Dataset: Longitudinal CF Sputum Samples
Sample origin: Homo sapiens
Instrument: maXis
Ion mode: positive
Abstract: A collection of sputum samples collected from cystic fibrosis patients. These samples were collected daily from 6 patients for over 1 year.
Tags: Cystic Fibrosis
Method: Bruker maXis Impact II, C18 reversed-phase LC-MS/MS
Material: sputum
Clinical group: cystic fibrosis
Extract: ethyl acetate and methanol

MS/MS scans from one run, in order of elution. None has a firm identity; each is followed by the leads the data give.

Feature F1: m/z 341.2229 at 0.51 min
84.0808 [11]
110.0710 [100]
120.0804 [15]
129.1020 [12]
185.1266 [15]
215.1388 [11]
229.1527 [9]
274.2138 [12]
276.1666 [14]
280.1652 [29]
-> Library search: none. No formula scored well. Small ions: 129.1020 C6H13N2O+, 120.0804 C8H10N+, 110.0710 C5H8N3+, 84.0808 C5H10N+. Often a marker: 110.0710 (histidine immonium); isomers are possible.

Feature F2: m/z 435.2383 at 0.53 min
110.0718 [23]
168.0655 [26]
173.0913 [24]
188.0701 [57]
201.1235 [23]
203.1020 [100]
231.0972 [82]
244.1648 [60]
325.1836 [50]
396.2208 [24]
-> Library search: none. No formula scored well. Small ions: 173.0913 C7H13N2O3+, 168.0655 C8H10NO3+.

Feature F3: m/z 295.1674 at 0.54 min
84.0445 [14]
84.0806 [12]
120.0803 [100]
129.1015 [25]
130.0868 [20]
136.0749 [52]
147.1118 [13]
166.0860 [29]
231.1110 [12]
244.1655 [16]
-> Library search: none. No formula scored well. Small ions: 147.1118 C6H15N2O2+, 120.0803 C8H10N+, 84.0806 C5H10N+, 84.0445 C4H6NO+. Often a marker: 120.0803 (phenylalanine immonium); isomers are possible.

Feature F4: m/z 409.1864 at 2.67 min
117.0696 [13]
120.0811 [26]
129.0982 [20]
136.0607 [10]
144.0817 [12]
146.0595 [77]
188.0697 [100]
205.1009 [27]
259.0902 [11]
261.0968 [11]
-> C22H25N4O4+; most likely C22H24N4O4 as [M+H]+. No structure assigned.
Candidates for C22H24N4O4 [M+H]+, with the chance of each: NC(Cc1ccccc1)C(=O)NCC(=O)NC(Cc1c[nH]c2ccccc12)C(=O)O (0.19); not listed (0.81)

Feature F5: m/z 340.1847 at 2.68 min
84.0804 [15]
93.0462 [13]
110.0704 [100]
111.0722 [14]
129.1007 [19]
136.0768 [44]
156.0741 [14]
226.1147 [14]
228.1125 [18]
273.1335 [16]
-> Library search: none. No formula scored well. Small ions: 110.0704 C5H8N3+, 84.0804 C5H10N+. Often a marker: 110.0704 (histidine immonium), 84.0804 (lysine or pipecolate immonium); isomers are possible.

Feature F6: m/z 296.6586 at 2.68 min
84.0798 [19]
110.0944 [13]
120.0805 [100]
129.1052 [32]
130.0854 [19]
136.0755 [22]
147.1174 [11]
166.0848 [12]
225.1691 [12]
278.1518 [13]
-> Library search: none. No formula scored well.

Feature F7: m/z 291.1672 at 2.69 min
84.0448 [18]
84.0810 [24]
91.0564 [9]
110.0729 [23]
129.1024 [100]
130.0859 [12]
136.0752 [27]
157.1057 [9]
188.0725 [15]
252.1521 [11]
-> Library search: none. No formula scored well. Small ions: 136.0752 C8H10NO+, 130.0859 C6H12NO2+, 129.1024 C6H13N2O+, 84.0810 C5H10N+, 84.0448 C4H6NO+. Often a marker: 136.0752 (tyrosine immonium), 84.0810 (lysine or pipecolate immonium), 84.0448 (glutamate or glutamine fragment); isomers are possible.

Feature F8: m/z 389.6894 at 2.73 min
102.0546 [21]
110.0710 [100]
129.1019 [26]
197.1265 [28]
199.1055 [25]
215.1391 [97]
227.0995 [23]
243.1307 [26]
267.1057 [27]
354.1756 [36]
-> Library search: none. No formula scored well. Small ions: 129.1019 C6H13N2O+, 110.0710 C5H8N3+, 102.0546 C4H8NO2+. Often a marker: 110.0710 (histidine immonium); isomers are possible.

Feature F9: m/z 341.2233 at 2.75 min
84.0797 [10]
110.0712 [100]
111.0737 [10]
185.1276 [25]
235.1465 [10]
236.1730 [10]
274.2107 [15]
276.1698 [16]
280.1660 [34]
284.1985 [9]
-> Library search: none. No formula scored well. Small ions: 110.0712 C5H8N3+. Often a marker: 110.0712 (histidine immonium); isomers are possible.

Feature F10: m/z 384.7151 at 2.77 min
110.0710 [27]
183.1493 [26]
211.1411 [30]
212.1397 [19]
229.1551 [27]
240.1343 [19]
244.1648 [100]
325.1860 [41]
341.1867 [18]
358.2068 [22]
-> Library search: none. No formula scored well. Small ions: 110.0710 C5H8N3+. Often a marker: 110.0710 (histidine immonium); isomers are possible.

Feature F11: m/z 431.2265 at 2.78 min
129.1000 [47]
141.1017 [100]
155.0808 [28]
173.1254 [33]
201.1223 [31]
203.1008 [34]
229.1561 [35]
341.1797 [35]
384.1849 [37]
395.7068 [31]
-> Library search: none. No formula scored well. Small ions: 141.1017 C7H13N2O+.

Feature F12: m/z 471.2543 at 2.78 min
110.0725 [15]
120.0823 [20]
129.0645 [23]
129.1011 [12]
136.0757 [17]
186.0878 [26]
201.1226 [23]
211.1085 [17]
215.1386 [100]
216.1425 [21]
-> C20H35N6O7+; most likely C20H34N6O7 as [M+H]+. No structure assigned. Class: Polypeptides. A better scan would help confirm this.

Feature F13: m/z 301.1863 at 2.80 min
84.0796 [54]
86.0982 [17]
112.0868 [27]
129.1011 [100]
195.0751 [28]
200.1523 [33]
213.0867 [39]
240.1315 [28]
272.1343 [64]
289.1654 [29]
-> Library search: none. No formula scored well. Small ions: 112.0868 C5H10N3+.

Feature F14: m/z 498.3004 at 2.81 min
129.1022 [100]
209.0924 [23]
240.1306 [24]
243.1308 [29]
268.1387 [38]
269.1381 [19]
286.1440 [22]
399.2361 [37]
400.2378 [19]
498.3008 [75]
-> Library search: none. No formula scored well. Small ions: 129.1022 C6H13N2O+.

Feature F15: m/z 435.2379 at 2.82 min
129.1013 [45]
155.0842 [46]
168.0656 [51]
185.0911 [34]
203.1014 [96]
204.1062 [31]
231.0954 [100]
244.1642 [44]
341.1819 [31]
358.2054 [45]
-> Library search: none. No formula scored well. Small ions: 168.0656 C8H10NO3+.
